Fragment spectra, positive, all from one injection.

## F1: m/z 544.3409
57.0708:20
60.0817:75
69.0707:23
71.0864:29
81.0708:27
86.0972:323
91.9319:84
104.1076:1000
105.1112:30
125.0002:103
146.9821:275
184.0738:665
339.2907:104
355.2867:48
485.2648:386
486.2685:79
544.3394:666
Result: Tentative composition C26H52NNaO7P+. Likely class: Glycerophospholipids. Estimated probability 0.81. Elutes at 3.9 min.
Fragment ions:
60.0817: C3H10N+
86.0972: C5H12N+
104.1076: C5H14NO+
146.9821: C2H5NaO4P+
485.2648: C23H43NaO7P+ (C3H9N lost)
544.3394: C26H52NNaO7P+ (precursor)

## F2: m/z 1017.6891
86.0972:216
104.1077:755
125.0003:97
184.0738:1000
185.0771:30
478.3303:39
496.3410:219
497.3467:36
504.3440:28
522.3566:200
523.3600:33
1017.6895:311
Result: By mass alone: 104.1077 C5H14NO+, 86.0972 C5H12N+. Elutes at 4.1 min.

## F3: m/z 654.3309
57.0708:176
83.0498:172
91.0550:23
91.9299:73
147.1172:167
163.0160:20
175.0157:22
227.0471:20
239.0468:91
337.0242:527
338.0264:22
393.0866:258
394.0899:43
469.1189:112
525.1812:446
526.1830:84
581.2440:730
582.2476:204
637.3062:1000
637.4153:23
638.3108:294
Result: [M+NH4]+ of C33H50O8P2; best candidate, uncertain: CC(C)(C)c1ccc(OP2(=O)OCC3(CO2)COP(=O)(Oc2ccc(C(C)(C)C)cc2C(C)(C)C)OC3)c(C(C)(C)C)c1. Estimated probability 0.64. Elutes at 4.2 min.
Fragment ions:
57.0708: C4H9+
83.0498: C5H7O+
147.1172: C11H15+
393.0866: C15H23O8P2+
469.1189: C21H27O8P2+
525.1812: C25H35O8P2+
581.2440: C29H43O8P2+ (C4H11N lost)
637.3062: C33H51O8P2+ (NH3 lost)
Structure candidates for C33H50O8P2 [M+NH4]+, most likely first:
CC(C)(C)c1ccc(OP2(=O)OCC3(CO2)COP(=O)(Oc2ccc(C(C)(C)C)cc2C(C)(C)C)OC3)c(C(C)(C)C)c1 (0.64)
not listed (0.36)

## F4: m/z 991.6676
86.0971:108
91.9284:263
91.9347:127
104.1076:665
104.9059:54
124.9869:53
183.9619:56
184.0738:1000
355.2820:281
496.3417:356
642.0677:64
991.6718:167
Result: Probably LPC 16:0, C24H50NO7P, as [2M+H]+. Another ion of the same compound would help confirm this. Estimated probability 0.78. Elutes at 4.2 min.
Fragment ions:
86.0971: C5H12N+
104.1076: C5H14NO+
991.6718: C48H101N2O14P2+ (precursor)

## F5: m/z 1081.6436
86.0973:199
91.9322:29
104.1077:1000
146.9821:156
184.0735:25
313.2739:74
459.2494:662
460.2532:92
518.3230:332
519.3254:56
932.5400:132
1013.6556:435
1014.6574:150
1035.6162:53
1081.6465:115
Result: By mass alone: 104.1077 C5H14NO+, 86.0973 C5H12N+. Elutes at 3.9 min.

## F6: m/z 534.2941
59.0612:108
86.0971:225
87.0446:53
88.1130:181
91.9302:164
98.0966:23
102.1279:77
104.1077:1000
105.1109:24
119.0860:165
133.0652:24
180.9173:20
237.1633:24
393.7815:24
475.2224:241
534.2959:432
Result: Probably LPC 16:0, C24H50NO7P, as [M+K]+. Estimated probability 0.82. Elutes at 4.1 min.
Fragment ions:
86.0971: C5H12N+
87.0446: C4H7O2+
88.1130: C5H14N+
102.1279: C6H16N+
104.1077: C5H14NO+
119.0860: C9H11+
475.2224: C21H41KO7P+ (C3H9N lost)
534.2959: C24H50KNO7P+ (precursor)

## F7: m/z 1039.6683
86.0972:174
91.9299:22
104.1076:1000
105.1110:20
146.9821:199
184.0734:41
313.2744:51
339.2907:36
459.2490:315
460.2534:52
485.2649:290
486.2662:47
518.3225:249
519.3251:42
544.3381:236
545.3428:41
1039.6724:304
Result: Probably LPC 18:2, C26H50NO7P, as [2M+H]+. Another ion of the same compound would help confirm this. Estimated probability 0.72. Elutes at 3.9 min.
Fragment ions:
86.0972: C5H12N+
104.1076: C5H14NO+
313.2744: C19H37O3+
1039.6724: C52H101N2O14P2+ (precursor)

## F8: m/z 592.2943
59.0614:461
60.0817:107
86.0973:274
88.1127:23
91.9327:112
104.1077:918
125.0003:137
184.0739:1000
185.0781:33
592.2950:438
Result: By mass alone: 104.1077 C5H14NO+, 86.0973 C5H12N+, 60.0817 C3H10N+, 59.0614 C2H7N2+. Elutes at 4.0 min.

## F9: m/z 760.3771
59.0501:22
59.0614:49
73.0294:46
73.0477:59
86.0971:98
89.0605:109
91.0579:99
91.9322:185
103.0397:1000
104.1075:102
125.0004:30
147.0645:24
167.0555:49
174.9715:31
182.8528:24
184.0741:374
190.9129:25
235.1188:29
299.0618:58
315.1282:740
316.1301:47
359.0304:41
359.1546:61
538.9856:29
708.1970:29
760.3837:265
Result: By mass alone: 104.1075 C5H14NO+, 103.0397 C4H7O3+, 89.0605 C4H9O2+, 86.0971 C5H12N+. Elutes at 4.0 min.

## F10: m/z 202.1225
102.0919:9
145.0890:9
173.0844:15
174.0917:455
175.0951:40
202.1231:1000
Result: [M+H]+ of C13H15NO; best candidate, uncertain: 6-ethoxy-2,4-dimethylquinoline, CCOc1ccc2nc(C)cc(C)c2c1. Estimated probability 0.66. Elutes at 4.1 min.
Fragment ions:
174.0917: C11H12NO+ (C2H4 lost)
202.1231: C13H16NO+ (precursor)
Structure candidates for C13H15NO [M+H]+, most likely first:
6-ethoxy-2,4-dimethylquinoline, CCOc1ccc2nc(C)cc(C)c2c1 (0.66)
not listed (0.34)

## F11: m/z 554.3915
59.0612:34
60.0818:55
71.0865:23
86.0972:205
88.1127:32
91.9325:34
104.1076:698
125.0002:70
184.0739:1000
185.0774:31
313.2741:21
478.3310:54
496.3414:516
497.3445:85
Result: Ion C26H57N3O7P+, likely [M+NH4]+ of C26H53N2O7P; structure open. Estimated probability 0.72. Elutes at 4.2 min.
Fragment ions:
60.0818: C3H10N+
86.0972: C5H12N+
104.1076: C5H14NO+
478.3310: C24H49NO6P+ (C2H8N2O lost)
496.3414: C24H51NO7P+ (C2H6N2 lost)

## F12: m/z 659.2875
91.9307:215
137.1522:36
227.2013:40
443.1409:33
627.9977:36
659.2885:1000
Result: Tentative composition C33H50NaO8P2+. Another ion of the same compound would help confirm this. Elutes at 4.2 min.

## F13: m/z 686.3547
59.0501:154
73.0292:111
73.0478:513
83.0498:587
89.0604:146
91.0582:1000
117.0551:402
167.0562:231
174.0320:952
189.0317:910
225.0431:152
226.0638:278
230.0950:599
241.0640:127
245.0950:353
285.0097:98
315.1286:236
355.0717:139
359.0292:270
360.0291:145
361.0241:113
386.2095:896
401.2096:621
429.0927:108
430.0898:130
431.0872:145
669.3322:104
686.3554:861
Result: Neutral losses: NH3 to 669.3322. By mass alone: 117.0551 C5H9O3+, 89.0604 C4H9O2+, 73.0292 C3H5O2+, 59.0501 C3H7O+. Formula candidates: C32H57NNaO11S+ (score 0.12, explains 94%). Elutes at 4.2 min.

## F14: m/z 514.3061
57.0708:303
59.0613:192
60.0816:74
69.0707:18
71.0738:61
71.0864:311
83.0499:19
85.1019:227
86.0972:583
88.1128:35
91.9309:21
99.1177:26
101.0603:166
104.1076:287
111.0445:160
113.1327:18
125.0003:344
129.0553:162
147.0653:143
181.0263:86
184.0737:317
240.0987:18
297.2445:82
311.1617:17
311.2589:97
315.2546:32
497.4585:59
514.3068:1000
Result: By mass alone: 104.1076 C5H14NO+, 88.1128 C5H14N+, 86.0972 C5H12N+, 85.1019 C6H13+, 71.0864 C5H11+, 60.0816 C3H10N+, 59.0613 C2H7N2+, 57.0708 C4H9+. Elutes at 4.3 min.

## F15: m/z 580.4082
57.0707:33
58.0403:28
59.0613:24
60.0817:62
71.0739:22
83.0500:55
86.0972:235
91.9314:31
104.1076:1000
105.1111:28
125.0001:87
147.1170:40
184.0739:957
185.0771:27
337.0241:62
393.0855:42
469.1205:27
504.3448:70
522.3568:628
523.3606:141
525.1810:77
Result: Tentative composition C28H59N3O7P+. Likely class: Glycerophospholipids. Estimated probability 0.74. Elutes at 4.1 min.
Fragment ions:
60.0817: C3H10N+
83.0500: C5H7O+
86.0972: C5H12N+
104.1076: C5H14NO+
147.1170: C11H15+
504.3448: C26H51NO6P+ (C2H8N2O lost)
522.3568: C26H53NO7P+ (C2H6N2 lost)

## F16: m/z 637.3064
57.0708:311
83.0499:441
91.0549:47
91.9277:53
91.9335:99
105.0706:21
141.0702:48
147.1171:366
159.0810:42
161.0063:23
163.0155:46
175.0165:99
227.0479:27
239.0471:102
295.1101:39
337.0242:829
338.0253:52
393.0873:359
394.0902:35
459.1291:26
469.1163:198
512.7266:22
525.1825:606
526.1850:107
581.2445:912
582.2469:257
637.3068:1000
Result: Tentative composition C33H51O8P2+. Estimated probability 0.66. Elutes at 4.2 min.
Fragment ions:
57.0708: C4H9+
83.0499: C5H7O+
91.0549: C7H7+
141.0702: C11H9+
147.1171: C11H15+
159.0810: C11H11O+
163.0155: C5H8O4P+
175.0165: C6H8O4P+
393.0873: C15H23O8P2+
525.1825: C25H35O8P2+
581.2445: C29H43O8P2+ (C4H8 lost)
637.3068: C33H51O8P2+ (precursor)

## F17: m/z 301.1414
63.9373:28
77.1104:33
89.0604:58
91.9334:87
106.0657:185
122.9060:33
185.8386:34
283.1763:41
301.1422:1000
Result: By mass alone: 106.0657 C7H8N+, 89.0604 C4H9O2+. Elutes at 4.2 min.

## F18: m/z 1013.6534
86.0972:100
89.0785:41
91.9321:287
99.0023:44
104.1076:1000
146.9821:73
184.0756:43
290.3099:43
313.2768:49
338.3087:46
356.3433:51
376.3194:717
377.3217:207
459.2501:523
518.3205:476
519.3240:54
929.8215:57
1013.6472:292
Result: The ion is C48H100N2NaO14P2+. This scan alone may not settle the call. Estimated probability 0.97. Elutes at 4.1 min.
Fragment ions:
86.0972: C5H12N+
104.1076: C5H14NO+
338.3087: C21H40NO2+
376.3194: C22H43NNaO2+

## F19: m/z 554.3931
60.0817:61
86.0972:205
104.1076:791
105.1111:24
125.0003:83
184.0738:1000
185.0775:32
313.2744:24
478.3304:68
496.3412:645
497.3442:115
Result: Ion C26H57N3O7P+, likely [M+NH4]+ of C26H53N2O7P; structure open. Estimated probability 0.72. Elutes at 3.9 min.
Fragment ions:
60.0817: C3H10N+
86.0972: C5H12N+
104.1076: C5H14NO+
125.0003: C2H6O4P+
478.3304: C24H49NO6P+ (C2H8N2O lost)
496.3412: C24H51NO7P+ (C2H6N2 lost)

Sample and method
Source: Homo sapiens
Instrument: Q-Exactive
Preparation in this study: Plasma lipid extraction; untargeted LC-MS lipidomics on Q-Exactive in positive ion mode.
Method: positive mode LC-MS, Q-Exactive
Clinical group: normal control
Material: plasma
Title: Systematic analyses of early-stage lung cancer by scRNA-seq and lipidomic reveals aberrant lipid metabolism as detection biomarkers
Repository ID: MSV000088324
